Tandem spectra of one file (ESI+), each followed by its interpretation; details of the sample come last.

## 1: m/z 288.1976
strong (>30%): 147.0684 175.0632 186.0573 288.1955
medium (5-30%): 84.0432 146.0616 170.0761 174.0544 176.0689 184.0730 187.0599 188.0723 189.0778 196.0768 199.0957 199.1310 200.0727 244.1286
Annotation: Tentative composition C18H26NO2+. RT = 12.7 min

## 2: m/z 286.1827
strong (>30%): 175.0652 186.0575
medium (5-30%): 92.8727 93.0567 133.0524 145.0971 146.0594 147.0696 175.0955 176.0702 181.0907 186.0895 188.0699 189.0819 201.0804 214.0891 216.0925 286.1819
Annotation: Composition C18H24NO2+; not identified further. A better scan would help confirm this. Much of the strong signal is not assigned to this ion. RT = 12.2 min

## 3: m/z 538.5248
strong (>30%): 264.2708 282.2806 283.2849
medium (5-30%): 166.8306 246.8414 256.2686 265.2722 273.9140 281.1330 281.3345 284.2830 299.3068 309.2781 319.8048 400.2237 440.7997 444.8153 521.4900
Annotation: Likely the lipid Cer 34:1;O2 (C34H67NO3, [M+H]+). A better scan would help confirm this. Confidence 0.78. RT = 11.2 min.
Assigned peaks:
- 521.4900: C34H65O3+
- 309.2781: C20H37O2+
- 282.2806: C18H36NO+
- 264.2708: C18H34N+

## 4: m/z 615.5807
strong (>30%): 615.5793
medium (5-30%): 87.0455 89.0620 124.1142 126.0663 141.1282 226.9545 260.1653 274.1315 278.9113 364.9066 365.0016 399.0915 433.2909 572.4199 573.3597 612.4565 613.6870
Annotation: Tentative composition C38H76N2NaO2+. Another ion of the same compound would help confirm this. RT = 13.1 min

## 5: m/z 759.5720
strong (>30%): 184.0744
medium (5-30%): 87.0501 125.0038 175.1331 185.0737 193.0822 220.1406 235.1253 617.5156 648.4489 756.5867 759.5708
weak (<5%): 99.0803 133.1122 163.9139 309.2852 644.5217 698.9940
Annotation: Tentative composition C42H81NO8P+. What was isolated is the M+1 isotope of that ion. Confidence 0.55. RT = 10.5 min

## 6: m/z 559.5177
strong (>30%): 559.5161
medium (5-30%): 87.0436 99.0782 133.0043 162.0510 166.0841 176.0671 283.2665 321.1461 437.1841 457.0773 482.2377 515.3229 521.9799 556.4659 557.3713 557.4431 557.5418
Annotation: Tentative composition C34H68N2NaO2+. Another ion of the same compound would help confirm this. RT = 11.0 min

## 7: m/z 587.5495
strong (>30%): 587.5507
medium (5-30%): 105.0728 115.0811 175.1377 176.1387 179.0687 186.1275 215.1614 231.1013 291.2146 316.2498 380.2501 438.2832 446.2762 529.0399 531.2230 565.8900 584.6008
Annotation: Tentative composition C36H72N2NaO2+. Another ion of the same compound would help confirm this. RT = 10.9 min

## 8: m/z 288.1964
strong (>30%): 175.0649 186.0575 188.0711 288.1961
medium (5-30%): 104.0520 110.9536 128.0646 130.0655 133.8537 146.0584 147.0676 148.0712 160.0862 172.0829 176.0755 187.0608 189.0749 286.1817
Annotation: Composition C18H26NO2+; not identified further. Much of the strong signal is not assigned to this ion. RT = 11.1 min

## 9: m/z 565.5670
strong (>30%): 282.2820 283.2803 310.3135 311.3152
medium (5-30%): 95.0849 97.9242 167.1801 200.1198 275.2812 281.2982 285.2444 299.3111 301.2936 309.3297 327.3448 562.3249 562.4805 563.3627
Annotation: Composition C36H73N2O2+; not identified further. A better scan would help confirm this. Much of the strong signal is not assigned to this ion. RT = 10.9 min

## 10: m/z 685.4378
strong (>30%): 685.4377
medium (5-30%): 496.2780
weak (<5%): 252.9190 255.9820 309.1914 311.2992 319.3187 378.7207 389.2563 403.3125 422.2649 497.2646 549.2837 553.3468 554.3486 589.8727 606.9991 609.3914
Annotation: Tentative composition C42H63NaO4P+. Another ion of the same compound would help confirm this. RT = 13.0 min

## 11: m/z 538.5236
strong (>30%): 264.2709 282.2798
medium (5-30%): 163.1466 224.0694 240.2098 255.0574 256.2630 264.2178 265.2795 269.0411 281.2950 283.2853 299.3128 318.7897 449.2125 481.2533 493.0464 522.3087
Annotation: A weak lead: Cer 34:1;O2, C34H67NO3, [M+H]+. RT = 11.9 min

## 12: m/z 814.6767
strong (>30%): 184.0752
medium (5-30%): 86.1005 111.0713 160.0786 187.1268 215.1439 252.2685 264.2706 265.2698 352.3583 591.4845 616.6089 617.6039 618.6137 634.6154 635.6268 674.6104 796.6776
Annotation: Losses from the precursor: C6H12O6 to 634.6154. Formula: undetermined. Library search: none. RT = 10.4 min

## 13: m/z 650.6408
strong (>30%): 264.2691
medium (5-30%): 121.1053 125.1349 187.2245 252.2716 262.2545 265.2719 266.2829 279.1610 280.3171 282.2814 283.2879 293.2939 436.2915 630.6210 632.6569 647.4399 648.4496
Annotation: A weak lead: Cer 42:1;O2, C42H83NO3, [M+H]+. RT = 10.2 min

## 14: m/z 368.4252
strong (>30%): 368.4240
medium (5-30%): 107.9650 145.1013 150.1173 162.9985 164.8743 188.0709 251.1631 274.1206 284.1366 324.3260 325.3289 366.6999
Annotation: Tentative composition C25H54N+. A better scan would help confirm this. RT = 11.6 min

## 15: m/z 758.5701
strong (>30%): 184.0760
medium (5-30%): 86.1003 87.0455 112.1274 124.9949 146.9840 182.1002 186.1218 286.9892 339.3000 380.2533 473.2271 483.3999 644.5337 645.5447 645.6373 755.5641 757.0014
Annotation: Ion C42H81NO8P+, likely [M+H]+ of C42H80NO8P; structure open. RT = 11.3 min

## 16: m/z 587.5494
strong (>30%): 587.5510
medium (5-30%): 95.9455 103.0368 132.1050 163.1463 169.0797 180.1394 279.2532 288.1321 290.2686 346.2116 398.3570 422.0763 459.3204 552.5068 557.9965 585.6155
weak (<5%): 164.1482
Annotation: Composition C36H72N2NaO2+; not identified further. Another ion of the same compound would help confirm this. RT = 10.3 min

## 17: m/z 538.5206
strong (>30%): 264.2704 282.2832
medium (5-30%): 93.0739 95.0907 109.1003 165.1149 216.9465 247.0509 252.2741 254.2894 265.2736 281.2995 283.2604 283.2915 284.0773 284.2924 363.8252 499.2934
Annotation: A weak lead: Cer 34:1;O2, C34H67NO3, [M+H]+. Much of the strong signal is not assigned to this ion. RT = 12.4 min

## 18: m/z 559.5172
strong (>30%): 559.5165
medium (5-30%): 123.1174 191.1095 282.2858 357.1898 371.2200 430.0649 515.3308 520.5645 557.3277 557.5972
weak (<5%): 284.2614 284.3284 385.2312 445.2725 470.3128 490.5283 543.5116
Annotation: Tentative composition C34H68N2NaO2+. Another ion of the same compound would help confirm this. RT = 10.5 min

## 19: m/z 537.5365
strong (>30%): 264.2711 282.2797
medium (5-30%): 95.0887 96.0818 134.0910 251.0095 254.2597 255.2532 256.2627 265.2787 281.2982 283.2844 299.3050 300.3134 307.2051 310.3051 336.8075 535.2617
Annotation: Tentative composition C34H69N2O2+. Confidence 0.54. RT = 11.0 min.
Candidates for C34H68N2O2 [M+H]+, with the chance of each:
- N-[2-(hexadecanoylamino)ethyl]hexadecanamide, CCCCCCCCCCCCCCCC(=O)NCCNC(=O)CCCCCCCCCCCCCCC: 0.29
- 2-hexyl-N-[2-(2-hexyldecanoylamino)ethyl]decanamide, CCCCCCCCC(CCCCCC)C(=O)NCCNC(=O)C(CCCCCC)CCCCCCCC: 0.03
- something else: 0.68
Assigned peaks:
- 299.3050: C18H39N2O+
- 282.2797: C18H36NO+
- 256.2627: C16H34NO+
- 96.0818: C6H10N+

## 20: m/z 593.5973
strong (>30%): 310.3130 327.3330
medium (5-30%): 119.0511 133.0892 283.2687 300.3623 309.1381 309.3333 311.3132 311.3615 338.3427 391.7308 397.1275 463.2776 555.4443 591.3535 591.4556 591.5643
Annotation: Ion C38H77N2O2+, likely [M+H]+ of C38H76N2O2; structure open. Much of the strong signal is not assigned to this ion. RT = 13.0 min

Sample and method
MS platform: maXis
Run type: blank
Dataset: CF Strains ASM Media
